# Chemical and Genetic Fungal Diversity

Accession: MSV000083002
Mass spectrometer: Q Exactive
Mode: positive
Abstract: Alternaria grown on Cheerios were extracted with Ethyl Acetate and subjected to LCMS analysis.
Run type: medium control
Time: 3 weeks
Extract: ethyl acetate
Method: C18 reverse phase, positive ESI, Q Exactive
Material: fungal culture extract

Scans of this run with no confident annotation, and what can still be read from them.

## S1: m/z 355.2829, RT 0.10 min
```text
55.054/18 C4H7+
57.070/24 C4H9+
67.054/57 C5H7+
69.070/41 C5H9+
71.085/15 C5H11+
79.054/18 C6H7+
81.070/100 C6H9+
83.085/37 C6H11+
85.101/11 C6H13+
91.053/9 C7H7+
93.070/26 C7H9+
95.085/90 C7H11+
97.064/6 C6H9O+
97.101/29 C7H13+
99.080/11 C6H11O+
105.069/11 C8H9+
107.085/24 C8H11+
109.101/59 C8H13+
111.116/6 C8H15+
119.085/18 C9H11+
121.101/34
123.116/31 C9H15+
133.101/27 C10H13+
135.116/22 C10H15+
137.132/18 C10H17+
147.116/19 C11H15+
149.132/22 C11H17+
151.148/14 C11H19+
161.132/25 C12H17+
163.148/18 C12H19+
165.163/6 C12H21+
175.148/20 C13H19+
189.164/7 C14H21+
245.226/53 C18H29+
263.236/56 C18H31O+
337.273/26 C21H37O3+
```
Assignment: Likely formula C21H38O4 ([M+H]+, ion C21H39O4+). Estimated probability 0.97.

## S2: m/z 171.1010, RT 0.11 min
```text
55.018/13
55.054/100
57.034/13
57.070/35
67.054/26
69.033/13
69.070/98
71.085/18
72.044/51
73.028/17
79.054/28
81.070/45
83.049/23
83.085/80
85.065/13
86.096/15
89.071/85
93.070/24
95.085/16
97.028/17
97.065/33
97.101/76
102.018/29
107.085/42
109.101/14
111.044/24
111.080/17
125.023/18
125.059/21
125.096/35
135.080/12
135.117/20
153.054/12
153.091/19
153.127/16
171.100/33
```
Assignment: Losses from the precursor: CH2O2 to 125.096, C2H6O to 125.059, CH2O2 + H2O to 107.085, C2H2O3 to 97.101. By mass alone: 125.096 C8H13O+, 125.059 C7H9O2+, 111.080 C7H11O+, 111.044 C6H7O2+, 109.101 C8H13+, 107.085 C8H11+, 97.101 C7H13+, 97.065 C6H9O+, 97.028 C5H5O2+, 95.085 C7H11+, 93.070 C7H9+, 85.065 C5H9O+, 83.085 C6H11+, 83.049 C5H7O+, 81.070 C6H9+, 79.054 C6H7+, 73.028 C3H5O2+, 71.085 C5H11+, 69.070 C5H9+, 69.033 C4H5O+, 67.054 C5H7+, 57.070 C4H9+, 57.034 C3H5O+, 55.054 C4H7+, 55.018 C3H3O+.

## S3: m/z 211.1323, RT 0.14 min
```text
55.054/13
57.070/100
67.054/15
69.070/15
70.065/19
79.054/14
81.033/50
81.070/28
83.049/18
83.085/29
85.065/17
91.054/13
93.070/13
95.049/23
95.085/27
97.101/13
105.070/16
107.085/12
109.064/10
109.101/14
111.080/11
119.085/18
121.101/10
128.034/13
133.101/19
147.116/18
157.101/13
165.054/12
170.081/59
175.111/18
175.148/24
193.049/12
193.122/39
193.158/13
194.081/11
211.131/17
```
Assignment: Losses from the precursor: H2O to 193.122, 2 H2O to 175.111, 3 H2O to 157.101, CH2O2 + H2O to 147.116. By mass alone: 147.116 C11H15+, 133.101 C10H13+, 119.085 C9H11+, 111.080 C7H11O+, 109.101 C8H13+, 109.064 C7H9O+, 107.085 C8H11+, 105.070 C8H9+, 97.101 C7H13+, 95.085 C7H11+, 95.049 C6H7O+, 93.070 C7H9+, 91.054 C7H7+, 85.065 C5H9O+, 83.085 C6H11+, 83.049 C5H7O+, 81.070 C6H9+, 81.033 C5H5O+, 79.054 C6H7+, 69.070 C5H9+, 67.054 C5H7+, 57.070 C4H9+, 55.054 C4H7+.

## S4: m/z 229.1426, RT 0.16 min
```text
55.054/10 C4H7+
57.034/15 C3H5O+
57.070/18 C4H9+
67.054/58 C5H7+
69.070/12 C5H9+
70.065/9
71.049/8 C4H7O+
71.085/6 C5H11+
79.054/6 C6H7+
81.070/19 C6H9+
83.049/6 C5H7O+
83.085/15 C6H11+
85.065/8 C5H9O+
91.054/6 C7H7+
93.070/7 C7H9+
95.085/17 C7H11+
97.065/5 C6H9O+
97.101/5 C7H13+
105.070/5 C8H9+
107.085/6 C8H11+
109.101/100 C8H13+
110.104/5
111.080/7 C7H11O+
119.085/14 C9H11+
121.101/6
133.101/5 C10H13+
137.096/9 C9H13O+
147.117/7 C11H15+
155.106/9 C9H15O2+
168.065/10
170.081/9
173.117/33 C9H17O3+
173.132/6
201.090/15
211.076/8
229.139/35
```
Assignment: Likely formula C12H20O4 ([M+H]+, ion C12H21O4+). A better scan would help confirm this. Estimated probability 0.89.

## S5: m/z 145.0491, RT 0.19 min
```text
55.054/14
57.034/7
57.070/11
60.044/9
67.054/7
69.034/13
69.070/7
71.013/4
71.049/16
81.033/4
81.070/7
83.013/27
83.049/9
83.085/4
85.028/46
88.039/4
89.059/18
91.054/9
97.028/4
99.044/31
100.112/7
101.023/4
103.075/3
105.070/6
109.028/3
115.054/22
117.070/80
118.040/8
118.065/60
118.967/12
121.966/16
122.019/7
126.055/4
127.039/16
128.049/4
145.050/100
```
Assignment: Ion formula C6H9O4+; adduct and structure open.

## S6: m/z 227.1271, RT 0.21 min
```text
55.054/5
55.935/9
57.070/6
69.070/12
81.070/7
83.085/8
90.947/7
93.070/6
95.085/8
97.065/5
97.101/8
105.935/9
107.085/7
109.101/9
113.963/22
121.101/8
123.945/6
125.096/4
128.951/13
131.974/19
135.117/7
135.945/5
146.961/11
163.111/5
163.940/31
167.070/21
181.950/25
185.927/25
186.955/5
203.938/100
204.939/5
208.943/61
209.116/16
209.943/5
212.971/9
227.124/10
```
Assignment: Ion formula C12H19O4+; adduct and structure open. A better scan would help confirm this. Some main peaks are unassigned, so the spectrum may be mixed.

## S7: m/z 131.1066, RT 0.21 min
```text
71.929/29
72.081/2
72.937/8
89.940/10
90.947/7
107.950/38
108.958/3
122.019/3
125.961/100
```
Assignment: Best ion formula, uncertain: C7H15O2+. Some main peaks are unassigned, so the spectrum may be mixed.

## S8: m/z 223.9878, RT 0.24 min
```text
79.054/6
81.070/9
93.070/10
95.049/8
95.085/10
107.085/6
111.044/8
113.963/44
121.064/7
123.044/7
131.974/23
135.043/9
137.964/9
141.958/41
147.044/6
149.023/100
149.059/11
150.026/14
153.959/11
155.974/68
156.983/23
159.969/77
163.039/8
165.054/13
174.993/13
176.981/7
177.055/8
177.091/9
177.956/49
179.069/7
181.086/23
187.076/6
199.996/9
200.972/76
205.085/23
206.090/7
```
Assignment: Likely inorganic or metal-containing ion. Estimated probability 0.80.

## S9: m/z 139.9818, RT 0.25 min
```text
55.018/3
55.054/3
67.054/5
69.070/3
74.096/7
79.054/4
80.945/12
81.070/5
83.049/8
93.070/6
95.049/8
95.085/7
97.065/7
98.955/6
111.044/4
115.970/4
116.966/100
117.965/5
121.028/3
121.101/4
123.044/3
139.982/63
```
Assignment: Unassigned.

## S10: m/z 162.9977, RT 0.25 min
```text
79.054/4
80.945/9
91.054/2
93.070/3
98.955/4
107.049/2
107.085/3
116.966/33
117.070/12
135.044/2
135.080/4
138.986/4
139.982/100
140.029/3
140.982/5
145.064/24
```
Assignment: Likely inorganic or metal-containing ion. A better scan would help confirm this. Estimated probability 0.78.

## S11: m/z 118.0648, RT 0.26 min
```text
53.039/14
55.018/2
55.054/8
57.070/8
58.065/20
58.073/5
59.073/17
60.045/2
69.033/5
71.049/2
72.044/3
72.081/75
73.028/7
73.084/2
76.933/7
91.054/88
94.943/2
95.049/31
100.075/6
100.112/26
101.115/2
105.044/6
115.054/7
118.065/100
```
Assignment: Best ion formula, uncertain: C8H8N+.

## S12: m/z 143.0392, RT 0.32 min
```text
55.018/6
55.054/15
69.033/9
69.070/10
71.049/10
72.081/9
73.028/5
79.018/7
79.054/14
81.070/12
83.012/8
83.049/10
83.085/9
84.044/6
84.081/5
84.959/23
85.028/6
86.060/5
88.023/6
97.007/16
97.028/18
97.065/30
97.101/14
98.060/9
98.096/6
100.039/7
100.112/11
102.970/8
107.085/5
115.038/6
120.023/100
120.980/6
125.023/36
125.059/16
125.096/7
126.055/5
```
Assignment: By mass alone: 98.060 C5H8NO+, 97.065 C6H9O+, 84.044 C4H6NO+, 83.049 C5H7O+, 81.070 C6H9+, 79.054 C6H7+, 71.049 C4H7O+, 69.070 C5H9+, 69.033 C4H5O+, 55.054 C4H7+.

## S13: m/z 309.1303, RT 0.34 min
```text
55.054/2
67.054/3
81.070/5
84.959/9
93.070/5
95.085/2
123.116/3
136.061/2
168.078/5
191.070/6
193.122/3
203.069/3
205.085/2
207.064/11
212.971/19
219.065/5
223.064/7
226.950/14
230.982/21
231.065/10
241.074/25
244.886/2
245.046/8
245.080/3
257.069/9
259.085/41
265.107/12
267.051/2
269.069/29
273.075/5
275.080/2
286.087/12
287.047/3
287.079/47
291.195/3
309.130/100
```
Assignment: Best ion formula, uncertain: C12H17N6O4+. A better scan would help confirm this.

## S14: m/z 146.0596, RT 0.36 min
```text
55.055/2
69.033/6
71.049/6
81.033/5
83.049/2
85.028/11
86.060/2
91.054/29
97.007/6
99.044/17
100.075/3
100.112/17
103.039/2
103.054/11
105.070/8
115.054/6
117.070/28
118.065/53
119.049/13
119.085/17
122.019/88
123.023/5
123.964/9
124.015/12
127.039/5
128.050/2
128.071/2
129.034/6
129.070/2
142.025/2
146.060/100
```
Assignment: Best ion formula, uncertain: C9H8NO+.

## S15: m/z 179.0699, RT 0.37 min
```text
55.054/16 C4H7+
57.070/18
67.054/13 C5H7+
70.942/9
79.054/45 C6H7+
81.070/14 C6H9+
83.049/23 C5H7O+
93.070/58 C7H9+
95.049/78 C6H7O+
95.085/18 C7H11+
97.064/9 C6H9O+
107.049/16 C7H7O+
107.085/29 C8H11+
109.028/11 C6H5O2+
111.968/45
113.963/29
120.044/17
121.064/35 C8H9O+
121.101/87
125.096/9
129.979/27
131.974/20
135.080/44 C9H11O+
135.116/10
137.023/12 C7H5O3+
137.060/11 C8H9O2+
139.039/77 C7H7O3+
139.075/13
139.963/11
139.981/14
146.050/9
149.096/23
153.091/23
157.973/17
157.992/27
163.075/100
```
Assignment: Ion formula C10H11O3+; adduct and structure open. Estimated probability 0.98.

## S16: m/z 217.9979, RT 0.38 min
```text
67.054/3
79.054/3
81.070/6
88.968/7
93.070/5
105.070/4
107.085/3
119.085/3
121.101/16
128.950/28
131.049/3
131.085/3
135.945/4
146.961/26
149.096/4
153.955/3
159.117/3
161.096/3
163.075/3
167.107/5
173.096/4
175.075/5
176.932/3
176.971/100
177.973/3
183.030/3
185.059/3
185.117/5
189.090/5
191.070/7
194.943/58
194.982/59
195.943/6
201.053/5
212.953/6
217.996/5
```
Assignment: Reads as iron adduct ion (FeC5H10N2O4+). Estimated probability 0.85.
